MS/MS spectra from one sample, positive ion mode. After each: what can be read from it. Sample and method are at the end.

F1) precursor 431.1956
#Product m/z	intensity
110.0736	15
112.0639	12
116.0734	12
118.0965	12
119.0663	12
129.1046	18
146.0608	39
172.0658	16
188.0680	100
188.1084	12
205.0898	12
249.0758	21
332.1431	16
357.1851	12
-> Small ions: 118.0965 C4H12N3O+. Eluted at 1.4 min.

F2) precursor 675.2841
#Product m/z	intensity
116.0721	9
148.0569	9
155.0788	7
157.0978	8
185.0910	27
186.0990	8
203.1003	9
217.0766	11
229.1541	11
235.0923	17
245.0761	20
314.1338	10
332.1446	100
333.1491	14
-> C27H43N6O14+; most likely C27H42N6O14 as [M+H]+. No structure assigned. This scan alone may not settle the call. Eluted at 2.9 min.
Annotated peaks: m/z 157.0978 C7H13N2O2+; m/z 185.0910 C8H13N2O3+; m/z 186.0990 C6H12N5O2+; m/z 229.1541 C11H21N2O3+; m/z 314.1338 C13H20N3O6+

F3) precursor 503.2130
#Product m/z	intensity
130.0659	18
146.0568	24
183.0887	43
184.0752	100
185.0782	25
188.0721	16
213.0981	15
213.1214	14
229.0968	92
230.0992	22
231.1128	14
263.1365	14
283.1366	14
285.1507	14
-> Small ions: 130.0659 C9H8N+. Eluted at 4.0 min.

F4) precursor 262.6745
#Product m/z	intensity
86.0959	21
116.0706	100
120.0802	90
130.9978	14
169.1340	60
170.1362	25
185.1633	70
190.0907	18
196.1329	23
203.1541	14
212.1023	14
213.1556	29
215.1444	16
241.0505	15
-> No annotation. Eluted at 3.7 min.

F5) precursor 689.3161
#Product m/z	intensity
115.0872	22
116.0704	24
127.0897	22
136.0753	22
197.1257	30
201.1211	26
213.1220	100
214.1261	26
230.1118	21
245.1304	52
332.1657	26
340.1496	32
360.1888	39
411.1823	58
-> Small ions: 116.0704 C5H10NO2+, 115.0872 C5H11N2O+. Eluted at 3.8 min.

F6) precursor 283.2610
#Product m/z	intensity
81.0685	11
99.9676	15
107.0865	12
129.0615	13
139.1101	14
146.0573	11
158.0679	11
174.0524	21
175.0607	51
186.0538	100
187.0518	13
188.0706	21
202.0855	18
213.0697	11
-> Tentative composition C18H35O2+. This scan alone may not settle the call. Much of the strong signal is not assigned to this ion. Eluted at 9.1 min.

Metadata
Study organism: Homo sapiens
Instrument: maXis
Preparation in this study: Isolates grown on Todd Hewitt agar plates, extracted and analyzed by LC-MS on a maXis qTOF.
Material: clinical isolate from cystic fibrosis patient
Medium: Todd Hewitt agar
Study: CF Strains Todd Hewitt Agar
